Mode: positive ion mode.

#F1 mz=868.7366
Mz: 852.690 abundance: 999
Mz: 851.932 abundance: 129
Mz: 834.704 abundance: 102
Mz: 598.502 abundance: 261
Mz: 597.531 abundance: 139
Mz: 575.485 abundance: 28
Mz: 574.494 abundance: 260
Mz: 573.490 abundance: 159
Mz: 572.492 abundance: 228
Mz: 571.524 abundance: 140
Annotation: Ion formula C55H98NO6+; adduct and structure open. RT = 26.2 min

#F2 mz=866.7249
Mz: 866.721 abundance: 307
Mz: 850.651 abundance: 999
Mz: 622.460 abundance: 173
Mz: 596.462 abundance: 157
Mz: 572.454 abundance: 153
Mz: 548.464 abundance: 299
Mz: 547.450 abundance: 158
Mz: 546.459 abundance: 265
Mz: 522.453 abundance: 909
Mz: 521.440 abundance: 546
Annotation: Best ion formula, uncertain: C55H96NO6+. A better scan would help confirm this. RT = 26.2 min

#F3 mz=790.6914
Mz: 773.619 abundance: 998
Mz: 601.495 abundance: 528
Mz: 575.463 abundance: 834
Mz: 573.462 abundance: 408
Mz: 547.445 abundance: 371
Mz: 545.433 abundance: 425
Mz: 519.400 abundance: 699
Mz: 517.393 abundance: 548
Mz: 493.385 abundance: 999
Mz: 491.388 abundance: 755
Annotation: Best ion formula, uncertain: C49H92NO6+. Some main peaks are unassigned, so the spectrum may be mixed. RT = 26.1 min

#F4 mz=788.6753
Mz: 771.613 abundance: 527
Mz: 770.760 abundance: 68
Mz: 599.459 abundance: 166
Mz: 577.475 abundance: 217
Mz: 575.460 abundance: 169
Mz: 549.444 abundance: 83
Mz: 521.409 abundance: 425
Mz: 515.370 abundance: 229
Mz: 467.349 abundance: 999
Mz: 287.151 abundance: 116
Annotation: Best ion formula, uncertain: C49H90NO6+. A better scan would help confirm this. Some main peaks are unassigned, so the spectrum may be mixed. RT = 25.8 min

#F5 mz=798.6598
Mz: 577.519 abundance: 964 label: C37H69O4+
Mz: 575.504 abundance: 340 label: C37H67O4+
Mz: 525.394 abundance: 523 label: C34H53O4+
Mz: 501.394 abundance: 126 label: C32H53O4+
Mz: 499.378 abundance: 359 label: C32H51O4+
Mz: 265.253 abundance: 106 label: C18H33O+
Mz: 161.133 abundance: 453 label: C12H17+
Mz: 159.117 abundance: 999 label: C12H15+
Mz: 109.101 abundance: 101 label: C8H13+
Mz: 95.085 abundance: 127 label: C7H11+
Annotation: C50H88NO6+; most likely C50H84O6 as [M+NH4]+. No structure assigned. Class: Glycerolipids. Confidence 0.76. RT = 25.7 min

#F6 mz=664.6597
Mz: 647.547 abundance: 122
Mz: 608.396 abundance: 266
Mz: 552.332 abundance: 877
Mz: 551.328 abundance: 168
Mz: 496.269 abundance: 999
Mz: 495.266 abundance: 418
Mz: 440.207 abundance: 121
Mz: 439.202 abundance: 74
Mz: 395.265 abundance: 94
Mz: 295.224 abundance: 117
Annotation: Best ion formula, uncertain: C43H86NO3+. Some main peaks are unassigned, so the spectrum may be mixed. RT = 25.7 min

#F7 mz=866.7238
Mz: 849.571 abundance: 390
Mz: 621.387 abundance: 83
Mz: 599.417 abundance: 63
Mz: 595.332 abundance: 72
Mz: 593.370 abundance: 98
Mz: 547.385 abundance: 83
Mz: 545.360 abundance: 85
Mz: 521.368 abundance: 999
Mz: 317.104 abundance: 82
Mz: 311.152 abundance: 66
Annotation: Best ion formula, uncertain: C55H96NO6+. A better scan would help confirm this. RT = 26.2 min

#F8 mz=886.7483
Mz: 575.503 abundance: 999 label: C37H67O4+
Mz: 339.289 abundance: 38
Mz: 265.252 abundance: 42 label: C18H33O+
Mz: 237.221 abundance: 33
Mz: 184.073 abundance: 188 label: C9H12O4+•
Mz: 135.117 abundance: 43 label: C10H15+
Mz: 123.117 abundance: 37
Mz: 121.101 abundance: 49 label: C9H13+
Mz: 109.101 abundance: 51 label: C8H13+
Mz: 95.085 abundance: 71 label: C7H11+
Annotation: C55H100NO7+; most likely C55H96O7 as [M+NH4]+. No structure assigned. Confidence 0.88. RT = 26.2 min

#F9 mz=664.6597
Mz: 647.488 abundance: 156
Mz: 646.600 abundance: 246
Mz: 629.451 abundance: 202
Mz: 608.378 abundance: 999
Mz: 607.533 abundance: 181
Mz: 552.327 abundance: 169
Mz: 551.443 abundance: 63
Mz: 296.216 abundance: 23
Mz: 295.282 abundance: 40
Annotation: Ion formula C43H86NO3+; adduct and structure open. A better scan would help confirm this. Some main peaks are unassigned, so the spectrum may be mixed. RT = 25.7 min

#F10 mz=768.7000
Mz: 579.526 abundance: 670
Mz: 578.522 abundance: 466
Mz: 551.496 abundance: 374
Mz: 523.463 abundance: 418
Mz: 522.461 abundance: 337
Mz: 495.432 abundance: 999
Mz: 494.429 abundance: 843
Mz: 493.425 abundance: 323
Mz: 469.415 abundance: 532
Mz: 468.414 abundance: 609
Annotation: Best ion formula, uncertain: C47H92NO6+. What was isolated is the M+2 isotope of that ion. RT = 26.5 min

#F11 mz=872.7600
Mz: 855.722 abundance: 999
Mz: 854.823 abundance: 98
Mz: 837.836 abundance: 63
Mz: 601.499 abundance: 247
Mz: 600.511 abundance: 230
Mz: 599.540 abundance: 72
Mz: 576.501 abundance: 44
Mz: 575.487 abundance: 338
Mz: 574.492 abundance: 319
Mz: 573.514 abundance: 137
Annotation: Best ion formula, uncertain: C55H100NO6+. What was isolated is the M+2 isotope of that ion. RT = 26.7 min

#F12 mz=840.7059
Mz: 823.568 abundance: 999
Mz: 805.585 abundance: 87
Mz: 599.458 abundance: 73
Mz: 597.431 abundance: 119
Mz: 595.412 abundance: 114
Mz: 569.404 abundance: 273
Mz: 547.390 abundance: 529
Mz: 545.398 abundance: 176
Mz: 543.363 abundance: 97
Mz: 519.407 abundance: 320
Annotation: Best ion formula, uncertain: C53H94NO6+. Some main peaks are unassigned, so the spectrum may be mixed. RT = 25.8 min

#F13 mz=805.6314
Mz: 805.632 abundance: 999 label: C50H86NaO6+ precursor
Mz: 600.505 abundance: 75
Mz: 599.501 abundance: 308
Mz: 577.520 abundance: 186 label: C37H69O4+
Mz: 549.392 abundance: 191 label: C34H54NaO4+
Mz: 527.411 abundance: 141 label: C34H55O4+
Mz: 523.377 abundance: 109
Mz: 501.395 abundance: 107 label: C32H53O4+
Mz: 229.120 abundance: 128 label: C13H18NaO2+
Mz: 161.133 abundance: 128 label: C12H17+
Annotation: Best ion formula, uncertain: C50H86NaO6+. RT = 26.0 min

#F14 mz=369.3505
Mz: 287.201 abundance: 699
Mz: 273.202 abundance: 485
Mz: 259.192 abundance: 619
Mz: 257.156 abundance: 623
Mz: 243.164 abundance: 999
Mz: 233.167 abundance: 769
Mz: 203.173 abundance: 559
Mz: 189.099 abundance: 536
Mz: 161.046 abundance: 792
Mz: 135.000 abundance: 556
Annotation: Ion formula C27H45+; adduct and structure open. A better scan would help confirm this. Some main peaks are unassigned, so the spectrum may be mixed. RT = 25.8 min

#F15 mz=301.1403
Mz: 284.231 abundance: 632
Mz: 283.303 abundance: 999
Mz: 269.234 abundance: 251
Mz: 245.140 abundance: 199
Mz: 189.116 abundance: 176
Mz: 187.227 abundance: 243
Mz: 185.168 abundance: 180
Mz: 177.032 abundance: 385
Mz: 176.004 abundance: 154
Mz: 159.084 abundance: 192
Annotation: Best ion formula, uncertain: C16H22NaO4+. A better scan would help confirm this. RT = 25.7 min

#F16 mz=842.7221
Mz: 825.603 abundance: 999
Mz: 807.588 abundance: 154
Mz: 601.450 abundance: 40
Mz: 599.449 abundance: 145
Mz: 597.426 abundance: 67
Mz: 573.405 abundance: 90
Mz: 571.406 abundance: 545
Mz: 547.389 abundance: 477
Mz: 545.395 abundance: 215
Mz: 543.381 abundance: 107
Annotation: Ion formula C53H96NO6+; adduct and structure open. A better scan would help confirm this. Some main peaks are unassigned, so the spectrum may be mixed. RT = 26.2 min

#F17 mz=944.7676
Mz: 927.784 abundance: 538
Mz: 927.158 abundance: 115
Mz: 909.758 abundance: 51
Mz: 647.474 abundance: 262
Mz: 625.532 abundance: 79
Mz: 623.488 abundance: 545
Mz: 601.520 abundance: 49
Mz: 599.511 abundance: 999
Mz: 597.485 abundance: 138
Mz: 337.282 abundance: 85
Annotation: Ion formula C61H102NO6+; adduct and structure open. RT = 26.4 min

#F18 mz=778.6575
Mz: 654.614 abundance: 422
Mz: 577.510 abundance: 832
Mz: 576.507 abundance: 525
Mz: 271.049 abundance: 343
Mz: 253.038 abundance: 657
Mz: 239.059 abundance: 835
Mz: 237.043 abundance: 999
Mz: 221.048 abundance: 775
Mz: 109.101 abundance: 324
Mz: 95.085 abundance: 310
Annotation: Fragments with one fitting formula: 109.101 C8H13+, 95.085 C7H11+. RT = 25.8 min

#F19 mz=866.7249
Mz: 522.461 abundance: 401
Mz: 521.456 abundance: 242 label: C33H61O4+
Mz: 318.212 abundance: 641
Mz: 317.209 abundance: 999
Mz: 135.117 abundance: 239 label: C10H15+
Mz: 121.101 abundance: 292 label: C9H13+
Mz: 119.086 abundance: 210 label: C9H11+
Mz: 109.101 abundance: 297 label: C8H13+
Mz: 95.085 abundance: 422 label: C7H11+
Mz: 93.070 abundance: 208 label: C7H9+
Annotation: Ion formula C55H96NO6+; adduct and structure open. Class: Glycerolipids. Confidence 0.96. RT = 26.2 min

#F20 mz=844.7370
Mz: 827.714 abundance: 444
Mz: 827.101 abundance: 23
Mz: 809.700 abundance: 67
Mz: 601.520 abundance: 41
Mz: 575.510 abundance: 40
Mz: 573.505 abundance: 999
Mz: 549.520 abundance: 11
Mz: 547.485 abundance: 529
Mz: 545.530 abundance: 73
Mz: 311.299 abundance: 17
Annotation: Best ion formula, uncertain: C53H98NO6+. RT = 26.6 min

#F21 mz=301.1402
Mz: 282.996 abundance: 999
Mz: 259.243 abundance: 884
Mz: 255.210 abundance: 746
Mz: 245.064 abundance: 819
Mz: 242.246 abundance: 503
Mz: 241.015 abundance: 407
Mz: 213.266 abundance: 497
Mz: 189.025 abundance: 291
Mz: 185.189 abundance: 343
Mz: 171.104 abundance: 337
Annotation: Best ion formula, uncertain: C16H22NaO4+. A better scan would help confirm this. RT = 25.9 min

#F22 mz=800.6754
Mz: 783.560 abundance: 27
Mz: 577.472 abundance: 999 label: C35H63NO5+•
Mz: 527.347 abundance: 336
Mz: 501.341 abundance: 185
Mz: 499.350 abundance: 10
Annotation: Ion formula C50H90NO6+; adduct and structure open. A better scan would help confirm this. Confidence 0.94. RT = 26.1 min

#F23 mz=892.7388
Mz: 875.644 abundance: 435
Mz: 647.466 abundance: 74
Mz: 621.448 abundance: 135
Mz: 619.483 abundance: 245 label: C37H65NO6+•
Mz: 595.457 abundance: 76
Mz: 593.483 abundance: 109
Mz: 573.442 abundance: 129
Mz: 571.424 abundance: 110 label: C35H57NO5+•
Mz: 547.440 abundance: 999 label: C37H57NO2+•
Mz: 317.199 abundance: 76
Annotation: Ion formula C57H98NO6+; adduct and structure open. A better scan would help confirm this. Confidence 0.93. RT = 26.3 min

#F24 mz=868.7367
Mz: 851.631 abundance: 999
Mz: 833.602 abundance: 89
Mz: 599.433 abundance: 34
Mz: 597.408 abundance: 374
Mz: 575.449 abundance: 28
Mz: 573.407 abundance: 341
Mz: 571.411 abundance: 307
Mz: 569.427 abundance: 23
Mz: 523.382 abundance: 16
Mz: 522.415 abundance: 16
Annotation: Best ion formula, uncertain: C55H98NO6+. A better scan would help confirm this. Some main peaks are unassigned, so the spectrum may be mixed. RT = 26.3 min

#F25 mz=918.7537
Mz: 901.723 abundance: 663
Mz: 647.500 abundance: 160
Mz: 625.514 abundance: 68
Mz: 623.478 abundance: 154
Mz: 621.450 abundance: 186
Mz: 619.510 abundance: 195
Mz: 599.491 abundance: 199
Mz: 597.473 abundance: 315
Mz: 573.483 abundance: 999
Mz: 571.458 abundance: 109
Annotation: Ion formula C59H100NO6+; adduct and structure open. RT = 26.3 min

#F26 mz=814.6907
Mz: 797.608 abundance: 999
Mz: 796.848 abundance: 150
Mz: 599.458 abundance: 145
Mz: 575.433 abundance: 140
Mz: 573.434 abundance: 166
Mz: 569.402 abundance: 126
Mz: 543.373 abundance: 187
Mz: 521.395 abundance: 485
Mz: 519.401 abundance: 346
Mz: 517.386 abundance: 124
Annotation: Best ion formula, uncertain: C51H92NO6+. Some main peaks are unassigned, so the spectrum may be mixed. RT = 25.7 min

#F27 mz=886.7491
Mz: 868.614 abundance: 79
Mz: 577.519 abundance: 999 label: C37H69O4+
Mz: 575.504 abundance: 516 label: C37H67O4+
Mz: 313.274 abundance: 138 label: C19H37O3+
Mz: 265.253 abundance: 81 label: C18H33O+
Mz: 239.236 abundance: 70
Mz: 184.074 abundance: 95
Mz: 123.117 abundance: 92 label: C9H15+
Mz: 109.101 abundance: 98 label: C8H13+
Mz: 95.085 abundance: 145 label: C7H11+
Annotation: Best ion formula, uncertain: C55H100NO7+. RT = 26.4 min

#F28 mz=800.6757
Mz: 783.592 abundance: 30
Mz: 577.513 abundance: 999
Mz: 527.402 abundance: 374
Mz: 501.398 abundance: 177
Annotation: Ion formula C50H90NO6+; adduct and structure open. A better scan would help confirm this. Some main peaks are unassigned, so the spectrum may be mixed. RT = 26.0 min

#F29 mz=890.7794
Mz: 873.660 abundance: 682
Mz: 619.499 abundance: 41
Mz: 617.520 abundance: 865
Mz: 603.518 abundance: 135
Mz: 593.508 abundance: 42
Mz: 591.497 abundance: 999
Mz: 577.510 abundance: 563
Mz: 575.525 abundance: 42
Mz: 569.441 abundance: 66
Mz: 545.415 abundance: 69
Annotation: Ion formula C55H104NO7+; adduct and structure open. RT = 25.8 min

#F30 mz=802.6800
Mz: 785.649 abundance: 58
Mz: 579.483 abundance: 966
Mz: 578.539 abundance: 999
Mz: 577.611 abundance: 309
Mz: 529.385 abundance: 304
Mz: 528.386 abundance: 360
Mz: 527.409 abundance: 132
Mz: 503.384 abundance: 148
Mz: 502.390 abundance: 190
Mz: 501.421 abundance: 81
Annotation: Best ion formula, uncertain: C50H90NO6+. What was isolated is the M+2 isotope of that ion. RT = 26.0 min

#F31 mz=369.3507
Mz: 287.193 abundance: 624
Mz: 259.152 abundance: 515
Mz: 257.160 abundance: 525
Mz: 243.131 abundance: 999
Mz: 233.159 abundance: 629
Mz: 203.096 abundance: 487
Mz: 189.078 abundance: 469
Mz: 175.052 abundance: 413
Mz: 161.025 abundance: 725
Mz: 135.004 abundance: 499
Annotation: Ion formula C27H45+; adduct and structure open. A better scan would help confirm this. Some main peaks are unassigned, so the spectrum may be mixed. RT = 25.7 min

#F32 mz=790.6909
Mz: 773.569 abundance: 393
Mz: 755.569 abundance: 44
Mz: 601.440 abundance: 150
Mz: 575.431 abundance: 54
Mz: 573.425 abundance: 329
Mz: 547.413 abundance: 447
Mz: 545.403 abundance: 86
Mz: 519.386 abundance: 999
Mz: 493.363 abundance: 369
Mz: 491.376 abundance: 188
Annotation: Best ion formula, uncertain: C49H92NO6+. A better scan would help confirm this. Some main peaks are unassigned, so the spectrum may be mixed. RT = 25.9 min

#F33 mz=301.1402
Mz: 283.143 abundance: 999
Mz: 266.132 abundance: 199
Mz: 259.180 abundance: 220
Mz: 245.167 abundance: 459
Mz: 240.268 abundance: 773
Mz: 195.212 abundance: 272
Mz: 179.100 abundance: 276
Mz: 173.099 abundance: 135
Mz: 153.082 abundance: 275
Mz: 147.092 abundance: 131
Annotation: Best ion formula, uncertain: C16H22NaO4+. A better scan would help confirm this. RT = 26.2 min

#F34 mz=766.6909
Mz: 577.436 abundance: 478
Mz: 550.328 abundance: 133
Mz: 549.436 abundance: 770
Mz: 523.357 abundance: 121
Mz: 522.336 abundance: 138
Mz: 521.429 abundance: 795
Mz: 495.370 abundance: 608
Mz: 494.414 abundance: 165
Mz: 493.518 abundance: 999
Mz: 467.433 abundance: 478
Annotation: Best ion formula, uncertain: C47H92NO6+. A better scan would help confirm this. Some main peaks are unassigned, so the spectrum may be mixed. RT = 26.5 min

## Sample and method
Sample origin: Homo sapiens
Instrument: LTQ Velos ETD
Method: LC-MS/MS lipidomics, positive mode
Material: blood plasma
Clinical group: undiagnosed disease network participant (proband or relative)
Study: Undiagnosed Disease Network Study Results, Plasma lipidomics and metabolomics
